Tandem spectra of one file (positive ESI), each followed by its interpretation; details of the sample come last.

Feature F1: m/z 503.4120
{175.1121, 100} C12H15O+
{489.4159, 26}
{133.0656, 22} C9H9O+
{176.1157, 15}
{147.1163, 13} C11H15+
{107.0492, 6} C7H7O+
{81.0711, 4} C6H9+
{105.0706, 4} C8H9+
{109.0639, 4}
{321.3122, 4}
Call: Tentative composition C30H56NaO4+. This ion alone may not settle the call. RT = 18.1 min

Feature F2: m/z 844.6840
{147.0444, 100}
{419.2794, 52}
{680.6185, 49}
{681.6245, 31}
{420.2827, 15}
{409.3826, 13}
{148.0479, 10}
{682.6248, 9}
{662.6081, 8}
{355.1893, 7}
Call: Tentative composition C48H92NO10+. What was isolated is the M+2 isotope of that ion. RT = 18.1 min

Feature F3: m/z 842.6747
{680.6201, 100} C42H82NO5+ (C6H10O5 lost)
{147.0446, 68} C9H7O2+
{681.6238, 43}
{419.2799, 38} C25H39O5+
{662.6091, 13} C42H80NO4+ (C6H12O6 lost)
{409.3842, 10} C30H49+
{682.6248, 9}
{420.2845, 6}
{842.6713, 5} precursor
{401.2693, 5} C25H37O4+
Call: The ion is C48H92NO10+. This scan alone may not settle the call. RT = 18.1 min

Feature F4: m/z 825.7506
{413.3789, 100} C29H49O+
{414.3822, 34}
{147.0445, 18} C9H7O2+
{419.2791, 7}
{415.3845, 4}
Call: Tentative composition C58H97O2+. This ion alone may not settle the call. RT = 18.1 min

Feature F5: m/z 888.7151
{708.6503, 100} C44H86NO5+ (C6H12O6 lost)
{709.6511, 42}
{690.6424, 15} C44H84NO4+ (C6H14O7 lost)
{870.7018, 12} C50H96NO10+ (H2O lost)
{710.6555, 7}
{691.6434, 6}
{871.7020, 6}
{278.2485, 2}
Call: Likely the lipid HexCer 44:1;O5 (C50H97NO11, [M+H]+). RT = 18.2 min

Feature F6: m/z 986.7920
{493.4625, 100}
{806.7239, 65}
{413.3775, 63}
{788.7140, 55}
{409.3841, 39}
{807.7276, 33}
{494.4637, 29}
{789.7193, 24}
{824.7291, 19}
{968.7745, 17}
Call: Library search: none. Formula: undetermined. Losses from the precursor: H2O to 968.7745, C6H12O6 to 806.7239. RT = 18.2 min

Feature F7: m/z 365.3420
{141.0915, 100} C8H13O2+
{95.0867, 38} C7H11+
{123.0801, 14} C8H11O+
{142.0949, 9}
{329.2567, 5}
{96.0902, 5}
{81.0726, 4}
{124.0833, 3}
{73.0668, 2}
Call: Tentative composition C24H45O2+. This ion alone may not settle the call. RT = 18.2 min

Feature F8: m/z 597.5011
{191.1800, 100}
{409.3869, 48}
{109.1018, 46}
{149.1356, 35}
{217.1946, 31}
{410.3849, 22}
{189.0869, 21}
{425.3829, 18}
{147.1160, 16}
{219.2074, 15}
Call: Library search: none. Formula: undetermined. Small ions: 109.1018 C8H13+. RT = 18.3 min

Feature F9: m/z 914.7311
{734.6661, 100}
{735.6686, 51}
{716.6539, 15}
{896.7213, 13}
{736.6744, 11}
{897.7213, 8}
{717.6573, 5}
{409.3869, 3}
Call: Tentative composition C57H97NNaO6+. This ion alone may not settle the call. RT = 18.3 min

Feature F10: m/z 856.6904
{694.6370, 100} C43H84NO5+ (C6H10O5 lost)
{695.6417, 48}
{676.6281, 11} C43H82NO4+ (C6H12O6 lost)
{696.6414, 8}
{856.6833, 7} precursor
{677.6302, 5}
{280.2639, 4}
Call: Ion C49H94NO10+, likely [M+H]+ of C49H93NO10; structure open. RT = 18.6 min.
Chance of each structure for C49H93NO10 [M+H]+: gracilarioside, CCCCCCCCCCCCCCCCCCCCCCCC(O)C(=O)NC(COC1OC(CO)C(O)C(O)C1O)C(O)C(O)CC=CCCCCC1CC1CCCC, p=0.06 | something else, p=0.94

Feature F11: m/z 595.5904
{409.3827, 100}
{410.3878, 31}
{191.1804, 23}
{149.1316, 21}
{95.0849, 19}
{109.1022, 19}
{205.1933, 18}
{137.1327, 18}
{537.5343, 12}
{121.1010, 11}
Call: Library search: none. Candidate ion formulas, none certain: C41H75N2+, score 0.15. Small ions: 137.1327 C10H17+, 109.1022 C8H13+. RT = 18.9 min

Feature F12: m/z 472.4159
{395.3676, 100} C29H47+ (C2H7NO2 lost)
{191.1799, 54} C14H23+
{396.3690, 40}
{192.1844, 14}
{203.1793, 13} C15H23+
{109.1006, 12} C8H13+
{149.1313, 9} C11H17+
{205.1948, 8} C15H25+
{313.2896, 8} C23H37+ (C8H17NO2 lost)
{95.0832, 7}
Call: Ion C31H54NO2+, likely [M+NH4]+ of C31H50O2; structure open. This scan alone may not settle the call. RT = 19.1 min

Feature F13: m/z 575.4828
{409.3834, 100} C30H49+ (C10H14O2 lost)
{575.4835, 65} precursor
{191.1785, 44} C14H23+
{203.1797, 42} C15H23+
{205.1964, 42} C15H25+
{410.3851, 29}
{123.1162, 25} C9H15+
{109.1006, 23} C8H13+
{219.2107, 19} C16H27+
{149.1324, 17} C11H17+
Call: Ion C40H63O2+, likely [M+H]+ of C40H62O2; structure open. RT = 19.1 min

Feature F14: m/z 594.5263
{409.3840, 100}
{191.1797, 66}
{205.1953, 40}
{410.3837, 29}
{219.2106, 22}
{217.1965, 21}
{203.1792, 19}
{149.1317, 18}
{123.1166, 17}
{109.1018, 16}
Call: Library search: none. Candidate ion formulas, none certain: C40H68NO2+, score 0.53. Under C40H68NO2+: peaks explained: 409.3840 C30H49+, 219.2106 C16H27+, 217.1965 C16H25+, 205.1953 C15H25+, 203.1792 C15H23+, 191.1797 C14H23+, 149.1317 C11H17+, 123.1166 C9H15+, 109.1018 C8H13+. RT = 19.3 min

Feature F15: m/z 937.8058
{409.3841, 100} C30H49+
{410.3866, 31}
{191.1797, 12} C14H23+
{205.1953, 7} C15H25+
{177.1637, 6} C13H21+
{219.2114, 6} C16H27+
{203.1800, 6} C15H23+
{217.1946, 4}
{469.4047, 4}
{411.3903, 3}
Call: Tentative composition C64H105O4+. RT = 19.5 min.
Chance of each structure for C32H52O2 [2M+H]+: CC(=O)OC1CCC2(C)C(CCC3(C)C2CC=C2C4C(C)C(C)CCC4(C)CCC23C)C1(C)C, p=0.09 | beta-amyrin acetate, CC(=O)OC1CCC2(C)C(CCC3(C)C2CC=C2C4CC(C)(C)CCC4(C)CCC23C)C1(C)C, p=0.06 | something else, p=0.85

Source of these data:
Mass spectrometer: Maxis II q-TOF
Preparation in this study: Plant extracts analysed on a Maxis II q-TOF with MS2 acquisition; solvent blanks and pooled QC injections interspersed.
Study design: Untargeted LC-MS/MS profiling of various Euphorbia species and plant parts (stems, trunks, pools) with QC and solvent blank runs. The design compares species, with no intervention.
Run type: pooled QC
Data set: Various plant parts
